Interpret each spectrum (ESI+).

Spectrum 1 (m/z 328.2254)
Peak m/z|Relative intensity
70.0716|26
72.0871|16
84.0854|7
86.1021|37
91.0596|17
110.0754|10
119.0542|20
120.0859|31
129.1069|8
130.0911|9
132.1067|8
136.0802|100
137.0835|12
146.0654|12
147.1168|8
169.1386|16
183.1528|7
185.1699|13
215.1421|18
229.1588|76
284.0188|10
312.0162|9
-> Composition C16H30N3O4+; not identified further. A better scan would help confirm this. Much of the strong signal is not assigned to this ion. Retention time: 3.1 min.

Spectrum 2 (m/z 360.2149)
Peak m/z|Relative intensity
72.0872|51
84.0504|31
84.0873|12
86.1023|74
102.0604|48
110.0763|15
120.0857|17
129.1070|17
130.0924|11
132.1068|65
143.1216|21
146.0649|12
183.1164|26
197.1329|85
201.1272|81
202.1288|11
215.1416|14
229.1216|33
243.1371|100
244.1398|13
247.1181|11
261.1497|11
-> C16H30N3O6+; most likely C16H29N3O6 as [M+H]+. No structure assigned. Retention time: 3.1 min.

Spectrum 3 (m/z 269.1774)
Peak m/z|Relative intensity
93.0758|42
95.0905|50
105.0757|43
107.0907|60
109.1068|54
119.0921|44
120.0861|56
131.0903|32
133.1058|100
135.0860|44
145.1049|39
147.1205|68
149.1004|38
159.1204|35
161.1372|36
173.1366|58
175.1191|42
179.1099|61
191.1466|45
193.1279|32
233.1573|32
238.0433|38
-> Mass differences fit 2 H2O to 233.1573. Ion formula probably C15H25O4+. A better scan would help confirm this. Much of the strong signal is not assigned to this ion. Retention time: 3.1 min.

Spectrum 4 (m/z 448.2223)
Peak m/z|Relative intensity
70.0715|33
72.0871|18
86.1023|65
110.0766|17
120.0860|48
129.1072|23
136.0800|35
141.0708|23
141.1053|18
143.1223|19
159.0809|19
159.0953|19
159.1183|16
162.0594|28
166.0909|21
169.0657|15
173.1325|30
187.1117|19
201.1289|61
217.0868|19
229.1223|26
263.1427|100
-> No confident formula. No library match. Retention time: 3.1 min.

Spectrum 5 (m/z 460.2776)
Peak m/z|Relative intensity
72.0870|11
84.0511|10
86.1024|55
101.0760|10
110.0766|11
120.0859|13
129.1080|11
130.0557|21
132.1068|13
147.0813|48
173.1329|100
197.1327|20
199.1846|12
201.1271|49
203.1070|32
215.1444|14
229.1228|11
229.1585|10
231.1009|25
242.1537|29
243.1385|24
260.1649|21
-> Main product ions: 243.1385 C16H19O2+, 215.1444 C15H19O+, 203.1070 C13H15O2+, 197.1327 C15H17+, 173.1329 C13H17+, 147.0813 C10H11O+. Ion formula probably C20H38N5O7+. Confidence 0.64. Retention time: 3.1 min.

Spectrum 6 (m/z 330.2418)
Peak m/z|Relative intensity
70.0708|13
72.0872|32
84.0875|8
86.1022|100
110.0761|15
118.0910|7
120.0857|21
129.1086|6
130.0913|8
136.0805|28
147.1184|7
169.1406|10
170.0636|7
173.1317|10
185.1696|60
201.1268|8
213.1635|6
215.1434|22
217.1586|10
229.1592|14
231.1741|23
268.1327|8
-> Ion formula probably C16H32N3O4+. A better scan would help confirm this. Much of the strong signal is not assigned to this ion. Retention time: 3.1 min.

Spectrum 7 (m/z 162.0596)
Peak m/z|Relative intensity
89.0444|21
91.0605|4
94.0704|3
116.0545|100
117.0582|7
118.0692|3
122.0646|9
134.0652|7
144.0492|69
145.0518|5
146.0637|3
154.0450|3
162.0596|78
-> Mass differences fit H2O to 144.0492, CH2O2 to 116.0545. Composition C6H12NO2S+; not identified further. A better scan would help confirm this. Confidence 0.92. Retention time: 3.2 min.

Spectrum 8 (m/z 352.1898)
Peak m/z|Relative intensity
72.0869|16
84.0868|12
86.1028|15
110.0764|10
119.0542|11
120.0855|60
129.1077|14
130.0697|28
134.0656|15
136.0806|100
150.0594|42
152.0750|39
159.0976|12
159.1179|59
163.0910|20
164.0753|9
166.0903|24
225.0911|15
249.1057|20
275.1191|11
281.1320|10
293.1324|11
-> Composition C17H26N3O5+; not identified further. A better scan would help confirm this. Much of the strong signal is not assigned to this ion. Retention time: 3.2 min.

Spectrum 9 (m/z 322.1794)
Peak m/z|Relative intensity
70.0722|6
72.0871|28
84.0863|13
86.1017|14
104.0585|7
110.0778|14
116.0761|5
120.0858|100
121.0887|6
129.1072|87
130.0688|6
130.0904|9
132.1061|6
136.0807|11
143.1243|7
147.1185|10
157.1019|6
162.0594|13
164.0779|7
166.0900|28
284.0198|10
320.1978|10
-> Peaks explained: 157.1019 C12H13+, 147.1185 C11H15+. C16H24N3O4+; most likely C16H23N3O4 as [M+H]+. No structure assigned. Much of the strong signal is not assigned to this ion. Retention time: 3.2 min.

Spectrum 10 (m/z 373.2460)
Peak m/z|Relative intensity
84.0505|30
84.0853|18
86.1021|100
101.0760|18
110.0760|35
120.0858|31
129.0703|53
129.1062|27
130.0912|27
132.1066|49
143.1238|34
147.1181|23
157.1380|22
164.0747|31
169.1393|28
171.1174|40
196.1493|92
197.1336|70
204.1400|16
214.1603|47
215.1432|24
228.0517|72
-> Ion formula probably C17H33N4O5+. Another ion of the same compound would help confirm this. Much of the strong signal is not assigned to this ion. Retention time: 3.2 min.

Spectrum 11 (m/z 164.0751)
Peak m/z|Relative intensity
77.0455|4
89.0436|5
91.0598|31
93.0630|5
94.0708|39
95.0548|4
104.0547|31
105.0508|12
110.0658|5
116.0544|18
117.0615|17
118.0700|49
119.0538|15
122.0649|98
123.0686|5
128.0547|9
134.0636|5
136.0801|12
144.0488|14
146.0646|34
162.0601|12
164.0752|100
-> Mass differences fit H2O to 146.0646, C2H2O to 122.0649, CH2O2 to 118.0700, C2H4O2 to 104.0547. Ion formula probably C6H14NO2S+. A better scan would help confirm this. Confidence 0.81. Retention time: 3.2 min.

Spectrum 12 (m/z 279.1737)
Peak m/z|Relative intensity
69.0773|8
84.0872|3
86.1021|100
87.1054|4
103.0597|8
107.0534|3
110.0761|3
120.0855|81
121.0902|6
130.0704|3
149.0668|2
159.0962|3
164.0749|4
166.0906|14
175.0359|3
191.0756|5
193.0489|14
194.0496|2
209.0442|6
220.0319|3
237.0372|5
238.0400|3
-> Ion formula probably C15H23N2O3+. A better scan would help confirm this. Much of the strong signal is not assigned to this ion. Retention time: 3.2 min.

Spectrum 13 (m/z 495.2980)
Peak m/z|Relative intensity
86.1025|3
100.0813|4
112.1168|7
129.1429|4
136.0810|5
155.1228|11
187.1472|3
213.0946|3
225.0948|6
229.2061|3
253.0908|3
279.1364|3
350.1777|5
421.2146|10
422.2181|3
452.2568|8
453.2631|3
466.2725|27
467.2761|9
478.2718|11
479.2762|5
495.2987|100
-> Mass differences fit NH3 to 478.2718. Fragments: 478.2718 C28H36N3O4+, 466.2725 C27H36N3O4+, 421.2146 C25H29N2O4+. C28H39N4O4+; most likely C28H38N4O4 as [M+H]+. No structure assigned. Confidence 0.76. Retention time: 3.2 min.
Structure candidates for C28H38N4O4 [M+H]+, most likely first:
O=C1CC2NCCCNCCCCN(CCCN1)C(=O)CCc1ccc(O)c(c1)Oc1ccc2cc1 (in silico) (17%)
not listed (83%)

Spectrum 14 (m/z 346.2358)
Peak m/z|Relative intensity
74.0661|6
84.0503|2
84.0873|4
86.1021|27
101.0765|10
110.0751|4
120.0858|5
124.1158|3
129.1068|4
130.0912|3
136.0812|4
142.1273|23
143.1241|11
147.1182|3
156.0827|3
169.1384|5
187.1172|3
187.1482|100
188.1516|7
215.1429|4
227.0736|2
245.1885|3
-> C16H32N3O5+; most likely C16H31N3O5 as [M+H]+. No structure assigned. A better scan would help confirm this. Confidence 0.74. Retention time: 3.2 min.

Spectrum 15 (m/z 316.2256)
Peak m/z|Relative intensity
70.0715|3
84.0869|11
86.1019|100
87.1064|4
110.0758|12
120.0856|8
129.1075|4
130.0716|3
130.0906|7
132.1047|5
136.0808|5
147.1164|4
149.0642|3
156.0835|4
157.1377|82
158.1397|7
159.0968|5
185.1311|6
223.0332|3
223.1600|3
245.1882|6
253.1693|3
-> Peaks explained: 245.1882 C12H25N2O3+, 185.1311 C9H17N2O2+, 147.1164 C11H15+. C15H30N3O4+; most likely C15H29N3O4 as [M+H]+. No structure assigned. Much of the strong signal is not assigned to this ion. Retention time: 3.2 min.

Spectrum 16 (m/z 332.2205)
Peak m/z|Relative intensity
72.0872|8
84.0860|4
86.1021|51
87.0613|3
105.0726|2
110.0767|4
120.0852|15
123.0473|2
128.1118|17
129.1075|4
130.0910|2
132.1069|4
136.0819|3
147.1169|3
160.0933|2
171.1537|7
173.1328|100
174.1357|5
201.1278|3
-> Ion formula probably C15H30N3O5+. Confidence 0.68. Retention time: 3.3 min.
Structure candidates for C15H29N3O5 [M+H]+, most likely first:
Ser-Leu-Leu, CC(C)CC(NC(=O)C(CC(C)C)NC(=O)C(N)CO)C(=O)O (15%)
Ser-Ile-Ile, CCC(C)C(NC(=O)C(NC(=O)C(N)CO)C(C)CC)C(=O)O (4%)
Thr-Val-Leu, CC(C)CC(NC(=O)C(NC(=O)C(N)C(C)O)C(C)C)C(=O)O (4%)
Ser-Ile-Leu, CCC(C)C(NC(=O)C(N)CO)C(=O)NC(CC(C)C)C(=O)O (4%)
Ser-Leu-Ile, CCC(C)C(NC(=O)C(CC(C)C)NC(=O)C(N)CO)C(=O)O (3%)
not listed (70%)

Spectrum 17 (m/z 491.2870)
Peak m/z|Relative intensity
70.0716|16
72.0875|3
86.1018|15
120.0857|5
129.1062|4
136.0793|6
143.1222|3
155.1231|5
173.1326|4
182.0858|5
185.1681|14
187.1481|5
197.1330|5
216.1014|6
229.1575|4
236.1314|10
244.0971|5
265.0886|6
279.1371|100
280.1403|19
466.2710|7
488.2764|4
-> C25H39N4O6+; most likely C25H38N4O6 as [M+H]+. No structure assigned. A better scan would help confirm this. Confidence 0.85. Retention time: 3.3 min.

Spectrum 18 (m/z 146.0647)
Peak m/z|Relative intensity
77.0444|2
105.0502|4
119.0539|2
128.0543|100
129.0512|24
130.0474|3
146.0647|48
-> Mass differences fit H2O to 128.0543. C6H12NOS+; most likely C6H11NOS as [M+H]+. No structure assigned. A better scan would help confirm this. Confidence 0.75. Retention time: 3.3 min.

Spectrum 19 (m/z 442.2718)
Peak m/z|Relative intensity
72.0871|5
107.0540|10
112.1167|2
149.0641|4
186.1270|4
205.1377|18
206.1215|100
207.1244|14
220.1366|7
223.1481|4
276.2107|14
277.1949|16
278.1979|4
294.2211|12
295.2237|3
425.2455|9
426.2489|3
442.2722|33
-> Ion formula probably C25H36N3O4+. A better scan would help confirm this. Much of the strong signal is not assigned to this ion. Retention time: 3.3 min.

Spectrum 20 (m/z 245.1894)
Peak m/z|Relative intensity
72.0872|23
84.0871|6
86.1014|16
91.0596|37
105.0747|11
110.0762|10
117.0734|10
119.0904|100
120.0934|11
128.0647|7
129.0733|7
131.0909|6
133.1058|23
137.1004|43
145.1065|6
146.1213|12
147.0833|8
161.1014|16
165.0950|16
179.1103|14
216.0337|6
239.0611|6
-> Ion formula probably C17H25O+. This spectrum alone may not be enough to confirm it. Much of the strong signal is not assigned to this ion. Retention time: 3.4 min.

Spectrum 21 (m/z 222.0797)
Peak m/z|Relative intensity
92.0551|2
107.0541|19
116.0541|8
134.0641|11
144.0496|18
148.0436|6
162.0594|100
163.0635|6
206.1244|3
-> Mass differences fit C2H4O2 to 162.0594. C8H16NO4S+; most likely C8H15NO4S as [M+H]+. No structure assigned. Confidence 0.80. Retention time: 3.4 min.

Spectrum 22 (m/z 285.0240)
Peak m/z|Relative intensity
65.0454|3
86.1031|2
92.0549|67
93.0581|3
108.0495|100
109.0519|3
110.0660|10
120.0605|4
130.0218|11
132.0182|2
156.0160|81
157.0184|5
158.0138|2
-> [M+H]+ of C10H9ClN4O2S, probably Sulfachloropyridazine, Nc1ccc(S(=O)(=O)Nc2ccc(Cl)nn2)cc1. Much of the strong signal is not assigned to this ion. Retention time: 3.4 min.

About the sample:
Species: Mus musculus
MS platform: impact
Health: Chagas disease (infected)
Method: LC-MS C18 positive ESI, maXis Impact
Extract: 50% methanol
Time: day 64 post-infection
Infection phase: post
Latitude and longitude as deposited: 32.84 N, 117.26 W
Treatment: Trypanosoma cruzi infection (CL+Luc)
Material: feces
